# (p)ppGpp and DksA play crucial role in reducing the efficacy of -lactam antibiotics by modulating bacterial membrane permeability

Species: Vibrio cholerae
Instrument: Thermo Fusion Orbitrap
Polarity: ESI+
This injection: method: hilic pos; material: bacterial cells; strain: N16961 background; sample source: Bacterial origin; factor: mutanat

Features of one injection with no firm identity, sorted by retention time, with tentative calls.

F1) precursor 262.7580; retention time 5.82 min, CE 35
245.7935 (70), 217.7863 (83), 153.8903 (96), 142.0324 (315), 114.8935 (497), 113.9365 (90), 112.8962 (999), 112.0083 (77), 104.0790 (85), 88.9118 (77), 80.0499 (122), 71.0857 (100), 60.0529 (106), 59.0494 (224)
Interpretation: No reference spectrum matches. No formula scored well. The spectrum may be mixed.

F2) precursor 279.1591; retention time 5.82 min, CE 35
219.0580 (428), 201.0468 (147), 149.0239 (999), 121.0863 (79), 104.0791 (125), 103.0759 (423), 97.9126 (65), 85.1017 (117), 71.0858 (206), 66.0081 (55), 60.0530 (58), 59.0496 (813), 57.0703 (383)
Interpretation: C16H23O4+; most likely C16H22O4 as [M+H]+. No structure assigned. Likely class: Benzene and substituted derivatives. The spectrum may be mixed.
Candidates for C16H22O4 [M+H]+, with the chance of each: Dibutyl phthalate, CCCCOC(=O)c1ccccc1C(=O)OCCCC: 0.15 | Octyl hydrogen phthalate, CCCCCCCCOC(=O)c1ccccc1C(=O)O: 0.06 | Diisobutyl phthalate, CC(C)COC(=O)c1ccccc1C(=O)OCC(C)C: 0.05 | something else: 0.74

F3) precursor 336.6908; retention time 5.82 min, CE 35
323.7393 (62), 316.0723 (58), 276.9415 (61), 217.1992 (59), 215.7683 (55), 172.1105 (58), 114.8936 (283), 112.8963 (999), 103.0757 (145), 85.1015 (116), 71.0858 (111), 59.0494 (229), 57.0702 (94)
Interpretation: Reads as inorganic or metal-containing ion.

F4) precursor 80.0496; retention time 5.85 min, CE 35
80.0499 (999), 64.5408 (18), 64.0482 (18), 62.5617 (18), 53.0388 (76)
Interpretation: The ion is C5H6N+. A better scan would help confirm this.

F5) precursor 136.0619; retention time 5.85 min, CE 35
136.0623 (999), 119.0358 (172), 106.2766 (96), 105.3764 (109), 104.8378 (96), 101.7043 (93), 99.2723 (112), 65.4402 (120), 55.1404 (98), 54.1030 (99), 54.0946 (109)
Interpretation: The ion is C5H6N5+. A better scan would help confirm this.

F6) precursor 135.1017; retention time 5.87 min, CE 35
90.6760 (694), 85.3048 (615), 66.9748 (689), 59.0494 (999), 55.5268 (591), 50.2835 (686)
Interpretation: The ion is C6H15O3+. A better scan would help confirm this. Much of the strong signal is not assigned to this ion.

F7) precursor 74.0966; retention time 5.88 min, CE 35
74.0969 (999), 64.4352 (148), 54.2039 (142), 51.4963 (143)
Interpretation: Best ion formula, uncertain: C4H12N+. A better scan would help confirm this.

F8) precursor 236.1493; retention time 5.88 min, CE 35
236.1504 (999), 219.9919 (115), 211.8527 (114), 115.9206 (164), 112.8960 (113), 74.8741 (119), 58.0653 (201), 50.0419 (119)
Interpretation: The ion is C10H22NO5+. A better scan would help confirm this.

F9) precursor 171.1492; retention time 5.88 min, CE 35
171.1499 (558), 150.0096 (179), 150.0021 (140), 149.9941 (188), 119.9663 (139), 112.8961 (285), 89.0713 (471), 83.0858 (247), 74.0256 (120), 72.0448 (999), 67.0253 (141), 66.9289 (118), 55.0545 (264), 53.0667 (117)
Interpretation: Tentatively 3-Cyclohexyl-1,1-dimethylurea, CN(C)C(=O)NC1CCCCC1 (C9H18N2O, [M+H]+). A better scan would help confirm this.
Candidates for C9H18N2O [M+H]+, with the chance of each: 3-Cyclohexyl-1,1-dimethylurea, CN(C)C(=O)NC1CCCCC1: 0.51 | N,N,4,4,6-pentamethyl-5,6-dihydro-1,3-oxazin-2-amine, CC1CC(C)(C)N=C(N(C)C)O1: 0.06 | something else: 0.43

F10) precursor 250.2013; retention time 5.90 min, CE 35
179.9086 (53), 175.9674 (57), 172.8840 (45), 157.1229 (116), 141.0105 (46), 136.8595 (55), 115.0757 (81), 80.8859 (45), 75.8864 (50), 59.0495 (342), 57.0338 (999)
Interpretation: Fragment formulas: 59.0495 C3H7O+, 57.0338 C3H5O+. Best ion formula, uncertain: C12H28NO4+.
Candidates for C12H24O4 [M+NH4]+, with the chance of each: C=CCOCC(C)OCC(C)OCC(C)O: 0.31 | 2-[2-(2-prop-2-enoxypropoxy)propoxy]propan-1-ol, C=CCOC(C)COC(C)COC(C)CO: 0.05 | something else: 0.64

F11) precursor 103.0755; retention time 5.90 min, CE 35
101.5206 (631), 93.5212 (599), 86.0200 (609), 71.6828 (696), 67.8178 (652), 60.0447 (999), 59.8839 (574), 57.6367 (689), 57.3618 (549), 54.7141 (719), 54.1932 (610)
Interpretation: The ion is C5H11O2+. A better scan would help confirm this. Much of the strong signal is not assigned to this ion.

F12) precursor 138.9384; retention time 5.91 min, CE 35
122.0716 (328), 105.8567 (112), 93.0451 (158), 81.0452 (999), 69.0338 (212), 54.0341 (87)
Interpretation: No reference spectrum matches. No formula scored well. The spectrum may be mixed.

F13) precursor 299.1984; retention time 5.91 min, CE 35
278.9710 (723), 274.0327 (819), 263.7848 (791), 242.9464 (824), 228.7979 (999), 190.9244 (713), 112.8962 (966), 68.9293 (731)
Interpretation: The ion is C15H32KO3+. Another ion of the same compound would help confirm this. Much of the strong signal is not assigned to this ion.

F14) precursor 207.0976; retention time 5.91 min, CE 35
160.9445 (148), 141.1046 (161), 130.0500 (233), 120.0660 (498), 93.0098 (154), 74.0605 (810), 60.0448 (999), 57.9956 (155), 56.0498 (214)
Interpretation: [M+H]+ of C7H14N2O5; a weak lead is Serinylthreonine, CC(O)C(NC(=O)C(N)CO)C(=O)O or something close to it. Likely class: Carboxylic acids and derivatives.
Candidates for C7H14N2O5 [M+H]+, with the chance of each: Serinylthreonine, CC(O)C(NC(=O)C(N)CO)C(=O)O: 0.68 | something else: 0.32

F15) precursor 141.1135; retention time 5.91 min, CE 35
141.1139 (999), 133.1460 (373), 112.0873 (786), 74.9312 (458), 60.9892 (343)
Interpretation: Tentatively Methenamine, C1N2CN3CN1CN(C2)C3 (C6H12N4, [M+H]+).

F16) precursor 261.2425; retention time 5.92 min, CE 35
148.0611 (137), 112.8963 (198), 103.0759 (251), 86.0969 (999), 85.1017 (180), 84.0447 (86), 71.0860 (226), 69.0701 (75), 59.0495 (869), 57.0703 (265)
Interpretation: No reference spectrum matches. No formula scored well.

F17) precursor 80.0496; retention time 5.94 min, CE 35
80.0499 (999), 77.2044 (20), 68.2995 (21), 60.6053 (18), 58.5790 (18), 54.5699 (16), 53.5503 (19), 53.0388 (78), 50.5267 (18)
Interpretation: The ion is C5H6N+. A better scan would help confirm this.

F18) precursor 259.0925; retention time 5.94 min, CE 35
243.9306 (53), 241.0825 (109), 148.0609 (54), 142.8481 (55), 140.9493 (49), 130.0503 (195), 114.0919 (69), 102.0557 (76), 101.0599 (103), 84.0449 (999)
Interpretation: Fragment formulas: 241.0825 C10H13N2O5+, 130.0503 C5H8NO3+, 114.0919 C6H12NO+, 102.0557 C4H8NO2+, 101.0599 C5H9O2+, 84.0449 C4H6NO+. [M+H-H2O]+ of C10H16N2O7; a weak lead is Glu-glu, NC(CCC(=O)O)C(=O)NC(CCC(=O)O)C(=O)O or something close to it. Likely class: Carboxylic acids and derivatives.
Candidates, with the chance of each: Glu-glu, NC(CCC(=O)O)C(=O)NC(CCC(=O)O)C(=O)O as [M+H-H2O]+: 0.52 | PyroGlu-Glu, O=C(O)CCC(NC(=O)C1CCC(=O)N1)C(=O)O as [M+H]+: 0.17 | .gamma.-Glutamyl-L-glutamic Acid, NC(CCC(=O)NC(CCC(=O)O)C(=O)O)C(=O)O as [M+H-H2O]+: 0.08 | something else: 0.23

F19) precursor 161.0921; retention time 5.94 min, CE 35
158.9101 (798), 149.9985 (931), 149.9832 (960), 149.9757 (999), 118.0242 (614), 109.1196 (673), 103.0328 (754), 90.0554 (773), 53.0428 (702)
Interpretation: Best ion formula, uncertain: C6H13N2O3+. Much of the strong signal is not assigned to this ion.
